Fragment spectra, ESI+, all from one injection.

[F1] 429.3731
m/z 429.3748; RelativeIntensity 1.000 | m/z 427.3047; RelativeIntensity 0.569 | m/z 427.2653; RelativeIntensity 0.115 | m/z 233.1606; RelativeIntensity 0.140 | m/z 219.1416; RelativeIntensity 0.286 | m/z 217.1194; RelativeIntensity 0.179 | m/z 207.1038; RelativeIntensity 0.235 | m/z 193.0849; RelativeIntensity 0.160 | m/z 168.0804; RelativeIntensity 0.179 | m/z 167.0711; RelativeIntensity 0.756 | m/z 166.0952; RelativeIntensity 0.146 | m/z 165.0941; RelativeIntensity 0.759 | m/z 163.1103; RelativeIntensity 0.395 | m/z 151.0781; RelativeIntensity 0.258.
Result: Ion formula probably C29H49O2+. This scan alone may not settle the call. Much of the strong signal is not assigned to this ion. Elutes at 9.3 min.

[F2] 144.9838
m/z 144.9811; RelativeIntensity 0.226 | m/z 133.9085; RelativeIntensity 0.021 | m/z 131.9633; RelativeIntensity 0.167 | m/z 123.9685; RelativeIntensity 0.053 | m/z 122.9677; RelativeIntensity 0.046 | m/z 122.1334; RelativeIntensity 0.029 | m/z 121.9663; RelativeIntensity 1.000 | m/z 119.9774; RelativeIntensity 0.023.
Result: Likely inorganic or metal-containing ion. Elutes at 10.0 min.

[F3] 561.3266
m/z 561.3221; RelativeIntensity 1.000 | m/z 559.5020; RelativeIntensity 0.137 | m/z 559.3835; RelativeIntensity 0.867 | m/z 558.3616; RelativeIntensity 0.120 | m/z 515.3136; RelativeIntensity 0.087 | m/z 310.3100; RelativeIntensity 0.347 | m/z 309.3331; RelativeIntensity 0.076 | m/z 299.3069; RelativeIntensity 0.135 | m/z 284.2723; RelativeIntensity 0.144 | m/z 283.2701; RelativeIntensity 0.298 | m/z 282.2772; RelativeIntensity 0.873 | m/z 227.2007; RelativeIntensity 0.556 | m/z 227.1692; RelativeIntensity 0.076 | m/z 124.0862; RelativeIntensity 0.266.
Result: Small ions: 124.0862 C6H10N3+. Elutes at 9.3 min.

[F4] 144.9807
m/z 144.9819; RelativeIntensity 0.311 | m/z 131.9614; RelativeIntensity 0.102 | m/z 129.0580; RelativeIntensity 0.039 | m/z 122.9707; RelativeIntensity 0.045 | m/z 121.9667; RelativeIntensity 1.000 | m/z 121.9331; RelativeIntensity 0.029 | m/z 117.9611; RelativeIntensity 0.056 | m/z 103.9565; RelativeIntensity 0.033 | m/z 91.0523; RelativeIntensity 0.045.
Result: Likely inorganic or metal-containing ion. Elutes at 9.8 min.

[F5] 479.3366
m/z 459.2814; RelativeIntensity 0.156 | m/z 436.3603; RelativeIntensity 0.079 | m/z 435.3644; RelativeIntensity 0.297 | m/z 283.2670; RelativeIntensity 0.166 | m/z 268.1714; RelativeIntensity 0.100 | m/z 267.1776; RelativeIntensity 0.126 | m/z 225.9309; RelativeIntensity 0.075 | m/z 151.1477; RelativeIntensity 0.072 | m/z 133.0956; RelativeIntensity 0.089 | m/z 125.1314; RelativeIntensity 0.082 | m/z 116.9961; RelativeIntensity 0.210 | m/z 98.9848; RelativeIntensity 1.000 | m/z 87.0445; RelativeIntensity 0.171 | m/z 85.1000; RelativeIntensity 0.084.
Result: Small ions: 151.1477 C11H19+, 125.1314 C9H17+, 87.0445 C4H7O2+. Elutes at 9.3 min.

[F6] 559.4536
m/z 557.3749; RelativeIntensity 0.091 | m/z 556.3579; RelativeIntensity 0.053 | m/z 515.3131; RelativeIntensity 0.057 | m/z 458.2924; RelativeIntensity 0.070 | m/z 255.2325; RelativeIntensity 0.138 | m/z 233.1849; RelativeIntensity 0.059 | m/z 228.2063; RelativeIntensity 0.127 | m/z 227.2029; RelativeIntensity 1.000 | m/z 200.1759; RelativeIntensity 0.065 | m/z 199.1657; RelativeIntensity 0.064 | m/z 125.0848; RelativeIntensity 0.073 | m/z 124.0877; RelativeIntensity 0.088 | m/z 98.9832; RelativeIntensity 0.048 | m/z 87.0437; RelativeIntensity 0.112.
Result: Ion formula C32H63O7+; adduct and structure open. This scan alone may not settle the call. Much of the strong signal is not assigned to this ion. Elutes at 9.2 min.

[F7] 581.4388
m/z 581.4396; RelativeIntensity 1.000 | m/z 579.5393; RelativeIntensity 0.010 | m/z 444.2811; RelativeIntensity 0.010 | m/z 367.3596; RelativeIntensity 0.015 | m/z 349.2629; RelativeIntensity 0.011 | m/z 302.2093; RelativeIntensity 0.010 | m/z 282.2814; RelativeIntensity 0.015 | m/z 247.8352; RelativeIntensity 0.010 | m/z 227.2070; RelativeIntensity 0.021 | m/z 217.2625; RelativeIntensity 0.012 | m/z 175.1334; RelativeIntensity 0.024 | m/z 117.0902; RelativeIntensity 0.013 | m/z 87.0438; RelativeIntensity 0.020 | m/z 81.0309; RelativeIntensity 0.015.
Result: Ion formula probably C32H62NaO7+. This ion alone may not settle the call. Elutes at 9.2 min.

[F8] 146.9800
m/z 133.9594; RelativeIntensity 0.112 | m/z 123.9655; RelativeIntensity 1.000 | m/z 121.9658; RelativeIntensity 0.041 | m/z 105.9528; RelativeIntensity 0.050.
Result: Likely inorganic or metal-containing ion. Elutes at 10.4 min.

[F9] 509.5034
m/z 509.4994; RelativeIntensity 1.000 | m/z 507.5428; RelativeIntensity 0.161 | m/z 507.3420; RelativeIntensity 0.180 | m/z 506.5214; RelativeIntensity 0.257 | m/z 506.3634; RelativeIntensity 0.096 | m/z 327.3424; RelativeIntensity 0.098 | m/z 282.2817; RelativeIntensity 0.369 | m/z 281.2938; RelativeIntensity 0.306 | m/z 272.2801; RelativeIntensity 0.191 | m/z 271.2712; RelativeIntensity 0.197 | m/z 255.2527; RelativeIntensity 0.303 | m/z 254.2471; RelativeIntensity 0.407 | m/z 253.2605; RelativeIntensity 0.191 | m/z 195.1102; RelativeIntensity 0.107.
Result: Ion formula probably C32H65N2O2+. Elutes at 9.7 min.

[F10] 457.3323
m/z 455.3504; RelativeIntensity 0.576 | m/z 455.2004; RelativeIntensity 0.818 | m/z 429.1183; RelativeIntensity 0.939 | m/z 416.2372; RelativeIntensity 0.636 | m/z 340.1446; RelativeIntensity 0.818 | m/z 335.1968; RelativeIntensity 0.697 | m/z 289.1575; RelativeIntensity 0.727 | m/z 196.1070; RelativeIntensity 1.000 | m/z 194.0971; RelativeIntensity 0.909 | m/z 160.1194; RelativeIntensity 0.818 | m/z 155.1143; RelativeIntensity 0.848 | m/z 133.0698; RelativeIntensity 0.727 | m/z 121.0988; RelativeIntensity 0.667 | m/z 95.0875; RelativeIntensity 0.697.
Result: Ion formula probably C29H45O4+. This scan alone may not settle the call. Elutes at 9.5 min.

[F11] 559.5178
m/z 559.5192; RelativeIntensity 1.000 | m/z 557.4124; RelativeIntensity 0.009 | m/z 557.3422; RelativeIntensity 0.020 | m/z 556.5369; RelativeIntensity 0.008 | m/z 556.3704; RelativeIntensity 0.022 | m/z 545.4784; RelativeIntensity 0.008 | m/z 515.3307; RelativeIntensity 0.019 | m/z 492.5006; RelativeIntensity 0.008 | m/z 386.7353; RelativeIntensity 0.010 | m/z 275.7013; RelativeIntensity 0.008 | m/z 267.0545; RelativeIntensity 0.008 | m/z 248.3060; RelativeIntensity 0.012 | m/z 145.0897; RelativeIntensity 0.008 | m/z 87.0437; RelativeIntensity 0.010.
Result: Ion formula probably C34H68N2NaO2+. This ion alone may not settle the call. Elutes at 10.4 min.

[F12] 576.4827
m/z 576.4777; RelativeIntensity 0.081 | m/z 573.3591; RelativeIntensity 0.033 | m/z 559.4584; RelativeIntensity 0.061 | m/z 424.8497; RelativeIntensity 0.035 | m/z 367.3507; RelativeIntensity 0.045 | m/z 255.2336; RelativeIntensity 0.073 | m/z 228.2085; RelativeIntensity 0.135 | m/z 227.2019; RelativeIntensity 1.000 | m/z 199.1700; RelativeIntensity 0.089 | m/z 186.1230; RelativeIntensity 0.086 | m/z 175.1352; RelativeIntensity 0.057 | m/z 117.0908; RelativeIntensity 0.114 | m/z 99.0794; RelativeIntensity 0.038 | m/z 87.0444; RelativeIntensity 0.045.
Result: Ion formula probably C32H66NO7+. This ion alone may not settle the call. Elutes at 9.2 min.

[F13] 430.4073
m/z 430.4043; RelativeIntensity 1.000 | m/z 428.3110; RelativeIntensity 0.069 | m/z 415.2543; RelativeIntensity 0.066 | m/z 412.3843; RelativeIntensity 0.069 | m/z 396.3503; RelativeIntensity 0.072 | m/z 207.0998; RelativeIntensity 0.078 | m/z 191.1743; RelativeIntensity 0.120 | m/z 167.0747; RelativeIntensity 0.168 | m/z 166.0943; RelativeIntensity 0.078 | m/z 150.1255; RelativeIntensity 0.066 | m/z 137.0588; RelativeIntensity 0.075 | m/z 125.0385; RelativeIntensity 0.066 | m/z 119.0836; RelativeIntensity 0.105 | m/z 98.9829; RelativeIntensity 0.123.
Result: Ion formula probably C29H52NO+. This scan alone may not settle the call. Elutes at 9.9 min.

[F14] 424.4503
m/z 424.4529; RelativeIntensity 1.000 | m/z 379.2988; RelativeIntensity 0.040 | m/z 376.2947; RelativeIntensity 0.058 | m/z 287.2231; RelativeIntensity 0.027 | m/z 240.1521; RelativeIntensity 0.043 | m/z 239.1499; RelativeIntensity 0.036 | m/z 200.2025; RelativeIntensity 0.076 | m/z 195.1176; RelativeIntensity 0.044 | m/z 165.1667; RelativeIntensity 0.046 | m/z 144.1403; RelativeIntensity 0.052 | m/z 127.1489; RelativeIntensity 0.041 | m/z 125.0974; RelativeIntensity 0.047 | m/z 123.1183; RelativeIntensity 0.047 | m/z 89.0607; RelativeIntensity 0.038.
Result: Ion formula probably C28H58NO+. This scan alone may not settle the call. Elutes at 9.9 min.

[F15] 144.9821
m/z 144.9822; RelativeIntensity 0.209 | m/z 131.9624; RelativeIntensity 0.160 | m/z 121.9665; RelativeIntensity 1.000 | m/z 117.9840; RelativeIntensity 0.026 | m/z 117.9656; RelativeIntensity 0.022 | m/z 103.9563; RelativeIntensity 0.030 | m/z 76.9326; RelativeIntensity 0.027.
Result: Likely inorganic or metal-containing ion. Elutes at 10.5 min.

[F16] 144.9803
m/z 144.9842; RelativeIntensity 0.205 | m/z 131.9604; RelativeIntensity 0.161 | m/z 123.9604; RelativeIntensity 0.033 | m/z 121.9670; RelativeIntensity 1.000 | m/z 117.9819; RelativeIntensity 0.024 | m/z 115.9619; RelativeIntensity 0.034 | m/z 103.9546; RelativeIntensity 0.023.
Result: Likely inorganic or metal-containing ion. Elutes at 10.4 min.

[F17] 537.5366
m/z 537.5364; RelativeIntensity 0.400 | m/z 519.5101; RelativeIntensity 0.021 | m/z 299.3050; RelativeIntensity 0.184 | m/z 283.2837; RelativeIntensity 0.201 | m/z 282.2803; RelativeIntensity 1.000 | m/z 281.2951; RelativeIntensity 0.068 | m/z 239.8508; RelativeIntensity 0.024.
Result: [M+H]+ of C34H68N2O2; a weak lead is N-[2-(hexadecanoylamino)ethyl]hexadecanamide, CCCCCCCCCCCCCCCC(=O)NCCNC(=O)CCCCCCCCCCCCCCC or something close to it. This scan alone may not settle the call. Elutes at 10.4 min.
Assigned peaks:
- m/z 537.5364 C34H69N2O2+ precursor
- m/z 299.3050 C18H39N2O+
- m/z 282.2803 C18H36NO+
- m/z 281.2951 C18H37N2+
Candidates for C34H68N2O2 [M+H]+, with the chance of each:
- N-[2-(hexadecanoylamino)ethyl]hexadecanamide, CCCCCCCCCCCCCCCC(=O)NCCNC(=O)CCCCCCCCCCCCCCC: 63%
- other: 37%

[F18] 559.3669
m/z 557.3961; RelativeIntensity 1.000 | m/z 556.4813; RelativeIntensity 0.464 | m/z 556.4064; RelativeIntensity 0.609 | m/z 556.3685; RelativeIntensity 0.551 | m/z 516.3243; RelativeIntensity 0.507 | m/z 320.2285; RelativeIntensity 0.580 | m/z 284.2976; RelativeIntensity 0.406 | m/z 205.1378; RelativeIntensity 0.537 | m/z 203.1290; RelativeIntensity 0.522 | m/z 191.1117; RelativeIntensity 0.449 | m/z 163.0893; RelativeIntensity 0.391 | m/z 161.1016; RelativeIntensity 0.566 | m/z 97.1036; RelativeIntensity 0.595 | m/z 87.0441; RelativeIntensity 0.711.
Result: Small ions: 87.0441 C4H7O2+. Elutes at 10.0 min.

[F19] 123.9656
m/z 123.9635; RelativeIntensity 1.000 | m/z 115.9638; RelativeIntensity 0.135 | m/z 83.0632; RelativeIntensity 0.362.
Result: Likely inorganic or metal-containing ion. This scan alone may not settle the call. Elutes at 10.3 min.

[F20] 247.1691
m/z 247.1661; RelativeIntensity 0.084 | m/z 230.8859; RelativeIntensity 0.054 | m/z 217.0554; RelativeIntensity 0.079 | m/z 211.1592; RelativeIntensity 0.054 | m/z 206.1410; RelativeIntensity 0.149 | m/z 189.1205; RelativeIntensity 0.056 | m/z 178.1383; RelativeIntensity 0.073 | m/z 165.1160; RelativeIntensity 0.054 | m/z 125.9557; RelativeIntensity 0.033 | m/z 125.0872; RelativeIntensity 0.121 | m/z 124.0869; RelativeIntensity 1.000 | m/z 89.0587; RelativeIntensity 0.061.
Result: Ion formula C16H23O2+; adduct and structure open. This scan alone may not settle the call. Elutes at 9.8 min.

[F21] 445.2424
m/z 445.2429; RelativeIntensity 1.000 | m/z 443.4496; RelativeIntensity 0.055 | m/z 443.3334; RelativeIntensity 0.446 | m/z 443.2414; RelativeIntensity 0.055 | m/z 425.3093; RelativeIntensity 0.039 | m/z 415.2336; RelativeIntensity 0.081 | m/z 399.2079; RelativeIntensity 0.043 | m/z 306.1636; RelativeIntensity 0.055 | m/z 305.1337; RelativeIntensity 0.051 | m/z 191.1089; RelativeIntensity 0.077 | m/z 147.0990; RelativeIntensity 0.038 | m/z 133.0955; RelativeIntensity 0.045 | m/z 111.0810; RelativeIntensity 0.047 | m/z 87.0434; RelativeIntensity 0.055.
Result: Small ions: 111.0810 C7H11O+, 87.0434 C4H7O2+. Elutes at 9.6 min.

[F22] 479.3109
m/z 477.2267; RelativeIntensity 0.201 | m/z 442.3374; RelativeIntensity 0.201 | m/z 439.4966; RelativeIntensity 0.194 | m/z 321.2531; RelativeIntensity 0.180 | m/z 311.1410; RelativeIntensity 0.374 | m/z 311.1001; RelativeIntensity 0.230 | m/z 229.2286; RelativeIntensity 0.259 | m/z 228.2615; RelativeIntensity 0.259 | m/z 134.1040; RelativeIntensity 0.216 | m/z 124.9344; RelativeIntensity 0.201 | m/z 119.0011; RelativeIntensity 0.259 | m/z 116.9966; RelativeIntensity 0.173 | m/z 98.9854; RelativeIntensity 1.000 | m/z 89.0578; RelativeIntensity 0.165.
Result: Ion formula probably C24H48O7P+. This scan alone may not settle the call. Elutes at 10.0 min.

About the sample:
Organism: Homo sapiens
Mass spectrometer: maXis impact HD
Study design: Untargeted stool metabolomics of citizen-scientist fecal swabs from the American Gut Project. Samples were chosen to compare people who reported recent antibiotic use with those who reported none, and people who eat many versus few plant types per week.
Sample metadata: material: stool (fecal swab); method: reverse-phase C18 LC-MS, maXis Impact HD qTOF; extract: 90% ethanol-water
Dataset: American Gut Phase 1 - Metabolomics
